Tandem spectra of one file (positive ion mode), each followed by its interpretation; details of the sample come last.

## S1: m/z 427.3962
427.3927: 100 [C30H51O+ (precursor)], 410.3848: 17, 409.3817: 48 [C30H49+ loss of H2O], 220.2137: 8, 219.2102: 46 [C16H27+]
217.1938: 22 [C16H25+], 207.1733: 20 [C14H23O+], 205.1941: 41 [C15H25+], 203.1785: 23 [C15H23+], 192.1824: 10
191.1786: 68 [C14H23+], 189.1630: 16 [C14H21+], 179.1421: 16 [C12H19O+], 177.1631: 17 [C13H21+], 175.1481: 8 [C13H19+]
163.1474: 38 [C12H19+], 161.1311: 12 [C12H17+], 149.1319: 43 [C11H17+], 147.1166: 9 [C11H15+], 137.1321: 14 [C10H17+]
135.1163: 26 [C10H15+], 123.1160: 24 [C9H15+], 121.1000: 15 [C9H13+], 111.1158: 7 [C8H15+], 109.1006: 36 [C8H13+]
107.0848: 10 [C8H11+], 95.0850: 22 [C7H11+], 81.0699: 6 [C6H9+]
Assignment: The ion is C30H51O+. A better scan would help confirm this. It comes off at 17.7 min.

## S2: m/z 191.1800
191.1795: 100 [C14H23+ (precursor)], 173.0945: 1, 167.9573: 2, 163.1083: 3, 156.1044: 3
150.1395: 2, 149.1291: 5, 145.0966: 2, 135.8202: 2, 135.1160: 33 [C10H15+ loss of C4H8]
133.1002: 2 [C10H13+ loss of C4H10], 132.0679: 2, 131.0305: 2, 123.8479: 2, 123.0983: 3
122.1086: 4, 121.1037: 24, 120.0851: 2, 111.1156: 7 [C8H15+ loss of C6H8], 111.0473: 3
110.1027: 2, 109.1018: 7 [C8H13+ loss of C6H10], 107.0854: 5 [C8H11+ loss of C6H12], 95.0855: 13 [C7H11+ loss of C7H12], 93.0718: 6
87.9910: 3, 81.0675: 3
Assignment: The ion is C14H23+. A better scan would help confirm this. It comes off at 17.7 min.

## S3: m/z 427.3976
427.3942: 100 [C30H51O+ (precursor)], 410.3859: 13, 409.3830: 37 [C30H49+ loss of H2O], 287.2721: 5 [C21H35+ loss of C9H16O], 247.2416: 5 [C18H31+ loss of C12H20O]
231.2108: 5 [C17H27+ loss of C13H24O], 220.2138: 6, 219.2105: 37 [C16H27+], 217.1950: 16 [C16H25+], 207.1743: 15 [C14H23O+]
205.1949: 34 [C15H25+], 203.1790: 15 [C15H23+], 192.1827: 7, 191.1795: 47 [C14H23+], 189.1633: 11 [C14H21+]
179.1425: 12 [C12H19O+], 177.1637: 10 [C13H21+], 163.1479: 26 [C12H19+], 161.1316: 7 [C12H17+], 149.1323: 27 [C11H17+]
147.1166: 5 [C11H15+], 137.1320: 10 [C10H17+], 135.1165: 17 [C10H15+], 123.1166: 16 [C9H15+], 121.1008: 8 [C9H13+]
109.1010: 23 [C8H13+], 107.0848: 7 [C8H11+], 95.0856: 14 [C7H11+]
Assignment: Ion C30H51O+, likely [M+H]+ of C30H50O; structure open. A better scan would help confirm this. It comes off at 17.7 min.

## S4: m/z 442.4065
427.3916: 21, 426.3804: 34, 425.3778: 100 [C30H49O+ loss of NH3], 409.3819: 31, 408.3699: 22
407.3667: 68 [C30H47+ loss of H2O + NH3], 221.1892: 8 [C15H25O+], 219.2092: 7 [C16H27+], 218.1965: 9, 217.1949: 49 [C16H25+]
205.1941: 13 [C15H25+], 204.1834: 8, 203.1792: 46 [C15H23+], 192.1811: 8, 191.1788: 56 [C14H23+]
189.1633: 15 [C14H21+], 187.1480: 7 [C14H19+], 177.1635: 12 [C13H21+], 175.1482: 7 [C13H19+], 163.1477: 12 [C12H19+]
161.1329: 11 [C12H17+], 149.1317: 12 [C11H17+], 147.1157: 9 [C11H15+], 137.1320: 7 [C10H17+], 135.1166: 12 [C10H15+]
123.1156: 9 [C9H15+], 109.1004: 17 [C8H13+], 95.0851: 9 [C7H11+]
Assignment: Ion C30H52NO+, likely [M+NH4]+ of C30H48O; structure open. A better scan would help confirm this. It comes off at 17.8 min.

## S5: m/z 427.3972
427.3940: 100 [C30H51O+ (precursor)], 410.3854: 15, 409.3828: 42 [C30H49+ loss of H2O], 287.2726: 9 [C21H35+ loss of C9H16O], 231.2100: 7 [C17H27+ loss of C13H24O]
220.2137: 8, 219.2105: 52 [C16H27+], 217.1945: 20 [C16H25+], 207.1737: 16 [C14H23O+], 206.1975: 6
205.1951: 54 [C15H25+], 203.1788: 18 [C15H23+], 192.1821: 9, 191.1792: 56 [C14H23+], 189.1637: 13 [C14H21+]
179.1428: 13 [C12H19O+], 177.1630: 16 [C13H21+], 163.1478: 33 [C12H19+], 161.1321: 8 [C12H17+], 149.1322: 33 [C11H17+]
137.1317: 15 [C10H17+], 135.1162: 20 [C10H15+], 123.1166: 21 [C9H15+], 121.1008: 11 [C9H13+], 111.1163: 6 [C8H15+]
109.1010: 32 [C8H13+], 107.0850: 8 [C8H11+], 95.0854: 21 [C7H11+]
Assignment: The ion is C30H51O+. A better scan would help confirm this. It comes off at 17.8 min.

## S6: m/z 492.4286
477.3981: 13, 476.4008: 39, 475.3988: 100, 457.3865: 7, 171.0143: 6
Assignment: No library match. Formula candidates: C27H58NO6+ 0.35. Losses from the precursor: NH3 to 475.3988. It comes off at 17.8 min.

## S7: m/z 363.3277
347.3182: 6, 346.3194: 34, 345.3615: 11, 345.3164: 100 [C24H41O+ loss of H2O], 332.3098: 6
331.3143: 23, 330.3154: 27, 329.2738: 7, 328.2698: 7, 327.2678: 20
313.2918: 10 [C23H37+ loss of CH6O2], 168.1078: 5, 167.1051: 30 [C10H15O2+ loss of C14H28], 153.0926: 15 [C9H13O2+], 149.0933: 9
139.0740: 7 [C8H11O2+], 131.0882: 6, 121.0998: 26 [C9H13+], 121.0661: 7 [C8H9O+], 107.0843: 11 [C8H11+]
107.0477: 8 [C7H7O+], 95.0146: 9, 93.0699: 9 [C7H9+], 93.0338: 10 [C6H5O+]
Assignment: Tentative composition C24H43O2+. A better scan would help confirm this. It comes off at 17.8 min.

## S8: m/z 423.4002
423.3968: 100 [C31H51+ (precursor)], 407.3650: 29 [C30H47+ loss of CH4], 299.2693: 13 [C22H35+ loss of C9H16], 285.2558: 17 [C21H33+ loss of C10H18], 271.2396: 12 [C20H31+ loss of C11H20]
245.2249: 12 [C18H29+ loss of C13H22], 231.2096: 13 [C17H27+ loss of C14H24], 219.2097: 23 [C16H27+], 217.1925: 41 [C16H25+], 215.1799: 10 [C16H23+]
207.1741: 14, 205.1935: 44 [C15H25+], 203.1783: 35 [C15H23+], 201.1654: 11 [C15H21+], 191.1776: 41 [C14H23+]
189.1630: 32 [C14H21+], 187.1471: 12 [C14H19+], 177.1633: 21 [C13H21+], 163.1475: 26 [C12H19+], 161.1318: 13 [C12H17+]
149.1322: 47 [C11H17+], 147.1166: 14 [C11H15+], 137.1317: 20 [C10H17+], 135.1152: 25 [C10H15+], 123.1175: 27 [C9H15+]
121.1011: 17 [C9H13+], 109.1006: 33 [C8H13+], 95.0852: 28 [C7H11+]
Assignment: Tentative composition C31H51+. It comes off at 17.8 min.

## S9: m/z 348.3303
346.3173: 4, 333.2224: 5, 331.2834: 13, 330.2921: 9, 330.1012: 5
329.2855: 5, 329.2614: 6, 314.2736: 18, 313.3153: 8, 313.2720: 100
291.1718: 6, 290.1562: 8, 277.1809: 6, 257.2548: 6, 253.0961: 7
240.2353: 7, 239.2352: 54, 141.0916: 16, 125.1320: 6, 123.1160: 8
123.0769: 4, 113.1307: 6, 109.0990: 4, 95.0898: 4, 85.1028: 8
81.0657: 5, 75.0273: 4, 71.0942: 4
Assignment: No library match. No formula scored well. Low-mass fragments fit 125.1320 C9H17+, 113.1307 C8H17+, 85.1028 C6H13+. It comes off at 17.8 min.

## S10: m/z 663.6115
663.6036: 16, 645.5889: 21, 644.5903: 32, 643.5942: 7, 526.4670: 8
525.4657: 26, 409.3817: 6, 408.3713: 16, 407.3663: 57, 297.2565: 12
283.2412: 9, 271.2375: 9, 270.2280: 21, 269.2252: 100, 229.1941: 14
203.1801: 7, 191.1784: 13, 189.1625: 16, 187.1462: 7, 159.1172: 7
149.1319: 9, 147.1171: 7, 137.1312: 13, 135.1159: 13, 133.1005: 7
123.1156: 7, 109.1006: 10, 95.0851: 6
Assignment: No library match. Formula candidates: C46H79O2+ 0.47. It comes off at 17.8 min.

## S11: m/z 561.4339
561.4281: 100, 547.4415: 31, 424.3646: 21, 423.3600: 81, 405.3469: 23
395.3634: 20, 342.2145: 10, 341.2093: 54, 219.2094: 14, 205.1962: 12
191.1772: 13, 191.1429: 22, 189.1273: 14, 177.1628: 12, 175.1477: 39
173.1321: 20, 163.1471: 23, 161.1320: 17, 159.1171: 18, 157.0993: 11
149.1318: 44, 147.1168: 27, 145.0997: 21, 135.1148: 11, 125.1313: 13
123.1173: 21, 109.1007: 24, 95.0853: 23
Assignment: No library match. Formula candidates: C38H57O3+ 0.12. Low-mass fragments fit 125.1313 C9H17+, 123.1173 C9H15+. It comes off at 17.9 min.

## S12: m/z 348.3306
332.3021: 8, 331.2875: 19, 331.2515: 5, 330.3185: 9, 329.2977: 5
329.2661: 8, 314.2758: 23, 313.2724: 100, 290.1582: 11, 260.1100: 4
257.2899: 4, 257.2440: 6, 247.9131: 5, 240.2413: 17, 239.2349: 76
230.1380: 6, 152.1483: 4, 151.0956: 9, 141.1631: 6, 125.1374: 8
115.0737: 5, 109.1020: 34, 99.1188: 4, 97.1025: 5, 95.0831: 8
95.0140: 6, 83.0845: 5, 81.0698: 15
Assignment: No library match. No formula scored well. Low-mass fragments fit 141.1631 C10H21+, 109.1020 C8H13+. It comes off at 17.9 min.

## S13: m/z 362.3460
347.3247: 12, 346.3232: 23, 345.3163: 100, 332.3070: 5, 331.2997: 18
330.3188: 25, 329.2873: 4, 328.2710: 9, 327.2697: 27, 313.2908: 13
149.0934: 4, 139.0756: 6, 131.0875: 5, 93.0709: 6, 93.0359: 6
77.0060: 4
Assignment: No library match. No formula scored well. Losses from the precursor: NH3 to 345.3163, CH4O to 330.3188. Low-mass fragments fit 93.0709 C7H9+. It comes off at 17.9 min.

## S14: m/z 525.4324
525.4274: 100 [C35H57O3+ (precursor)], 523.4098: 16, 412.3662: 32, 411.3588: 44 [C29H47O+ loss of C6H10O2], 410.3466: 22
409.3451: 85 [C29H45O+ loss of C6H12O2], 393.3492: 17 [C29H45+ loss of C6H12O3], 391.3313: 35 [C29H43+ loss of C6H14O3], 383.3621: 15 [C28H47+ loss of C7H10O3], 381.3527: 25 [C28H45+ loss of C7H12O3]
207.2110: 18 [C15H27+], 205.1952: 29 [C15H25+], 191.1803: 25 [C14H23+], 191.1424: 35 [C13H19O+], 189.1271: 26 [C13H17O+]
175.1462: 35 [C13H19+], 173.1311: 24 [C13H17+], 163.1476: 19 [C12H19+], 161.1308: 17 [C12H17+], 159.1153: 22 [C12H15+]
149.1319: 39 [C11H17+], 147.1155: 44 [C11H15+], 145.1012: 24 [C11H13+], 137.1319: 17 [C10H17+], 135.1166: 16 [C10H15+]
123.1155: 21 [C9H15+], 109.1011: 20 [C8H13+], 95.0852: 22 [C7H11+]
Assignment: Tentative composition C35H57O3+. It comes off at 17.9 min.

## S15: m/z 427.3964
427.3922: 100 [C30H51O+ (precursor)], 425.3755: 30, 410.3845: 17, 409.3813: 55 [C30H49+ loss of H2O], 407.3652: 16
221.1892: 10 [C15H25O+], 220.2135: 14, 219.2094: 60 [C16H27+], 217.1946: 26 [C16H25+], 207.1740: 17 [C14H23O+]
206.1974: 10, 205.1931: 58 [C15H25+], 203.1785: 40 [C15H23+], 192.1819: 13, 191.1790: 72 [C14H23+]
189.1623: 21 [C14H21+], 179.1421: 14 [C12H19O+], 177.1625: 22 [C13H21+], 163.1468: 35 [C12H19+], 149.1314: 37 [C11H17+]
147.1153: 9 [C11H15+], 137.1320: 11 [C10H17+], 135.1159: 17 [C10H15+], 123.1162: 19 [C9H15+], 121.1003: 15 [C9H13+]
109.1005: 41 [C8H13+], 107.0853: 9 [C8H11+], 95.0851: 29 [C7H11+]
Assignment: The ion is C30H51O+. A better scan would help confirm this. It comes off at 17.9 min.

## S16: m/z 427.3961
427.3922: 100 [C30H51O+ (precursor)], 425.3769: 28, 410.3852: 15, 409.3814: 48 [C30H49+ loss of H2O], 408.3712: 11
407.3652: 19, 221.1897: 10 [C15H25O+], 219.2094: 45 [C16H27+], 217.1936: 25 [C16H25+], 207.1734: 18 [C14H23O+]
205.1943: 45 [C15H25+], 203.1783: 41 [C15H23+], 192.1819: 10, 191.1781: 74 [C14H23+], 189.1634: 23 [C14H21+]
179.1418: 13 [C12H19O+], 177.1626: 24 [C13H21+], 163.1475: 33 [C12H19+], 161.1327: 12 [C12H17+], 149.1317: 35 [C11H17+]
147.1167: 10 [C11H15+], 137.1321: 14 [C10H17+], 135.1159: 21 [C10H15+], 123.1158: 19 [C9H15+], 121.1002: 15 [C9H13+]
109.1007: 32 [C8H13+], 107.0850: 12 [C8H11+], 95.0848: 22 [C7H11+]
Assignment: The ion is C30H51O+. A better scan would help confirm this. It comes off at 17.9 min.

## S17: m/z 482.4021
442.4017: 13, 427.3872: 13, 426.3801: 25, 425.3746: 69 [C30H49O+ loss of C2H3NO], 409.3831: 23 [C30H49+ loss of C2H3NO2]
407.3626: 15 [C30H47+ loss of C2H5NO2], 274.2634: 18, 273.2563: 100 [C20H33+], 229.1945: 37 [C17H25+], 218.1984: 20
217.1922: 32 [C16H25+], 203.1771: 25 [C15H23+], 193.1205: 57 [C12H17O2+], 191.1774: 36 [C14H23+], 177.1624: 18 [C13H21+]
175.1100: 12 [C12H15O+], 164.1488: 11, 163.1475: 38 [C12H19+], 149.1313: 45 [C11H17+], 147.1150: 39 [C11H15+]
137.1291: 16, 135.1167: 15 [C10H15+], 123.1162: 28 [C9H15+], 121.0995: 28 [C9H13+], 109.1004: 30 [C8H13+]
107.0829: 22, 95.0848: 30 [C7H11+], 81.0678: 12 [C6H9+]
Assignment: Ion C32H52NO2+, likely [M+NH4]+ of C32H48O2; structure open. It comes off at 17.9 min.

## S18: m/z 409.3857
409.3822: 100 [C30H49+ (precursor)], 407.3656: 4, 299.2730: 5 [C22H35+ loss of C8H14], 257.2248: 5 [C19H29+ loss of C11H20], 231.2094: 6 [C17H27+ loss of C13H22]
219.2090: 15 [C16H27+ loss of C14H22], 217.1939: 23 [C16H25+ loss of C14H24], 206.1968: 6, 205.1943: 43 [C15H25+], 204.1820: 5
203.1786: 25 [C15H23+], 192.1821: 10, 191.1787: 75 [C14H23+], 189.1629: 10 [C14H21+], 177.1633: 9 [C13H21+]
175.1477: 4 [C13H19+], 163.1469: 22 [C12H19+], 161.1314: 5 [C12H17+], 149.1320: 37 [C11H17+], 147.1159: 6 [C11H15+]
137.1316: 9 [C10H17+], 135.1162: 16 [C10H15+], 123.1161: 16 [C9H15+], 121.0998: 11 [C9H13+], 109.1003: 25 [C8H13+]
107.0851: 7 [C8H11+], 95.0850: 17 [C7H11+], 81.0696: 5 [C6H9+]
Assignment: Tentative composition C30H49+. A better scan would help confirm this. It comes off at 17.9 min.

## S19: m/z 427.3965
427.3930: 100 [C30H51O+ (precursor)], 425.3767: 14, 410.3842: 11, 409.3813: 34 [C30H49+ loss of H2O], 407.3661: 8
299.2724: 7 [C22H35+ loss of C8H16O], 231.2105: 6 [C17H27+ loss of C13H24O], 219.2102: 19 [C16H27+], 217.1941: 17 [C16H25+], 207.1733: 8 [C14H23O+]
206.1978: 7, 205.1943: 36 [C15H25+], 203.1787: 17 [C15H23+], 192.1819: 12, 191.1789: 75 [C14H23+]
189.1631: 10 [C14H21+], 177.1628: 14 [C13H21+], 163.1475: 22 [C12H19+], 161.1322: 5 [C12H17+], 149.1320: 26 [C11H17+]
147.1163: 4 [C11H15+], 137.1315: 8 [C10H17+], 135.1161: 17 [C10H15+], 123.1158: 12 [C9H15+], 121.1005: 12 [C9H13+]
109.1006: 23 [C8H13+], 107.0851: 7 [C8H11+], 95.0849: 15 [C7H11+]
Assignment: The ion is C30H51O+. A better scan would help confirm this. It comes off at 18.0 min.

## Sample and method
Instrument: Maxis II q-TOF
Preparation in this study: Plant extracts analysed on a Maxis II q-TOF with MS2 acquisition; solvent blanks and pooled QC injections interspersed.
Run type: pooled QC
Title: Various plant parts
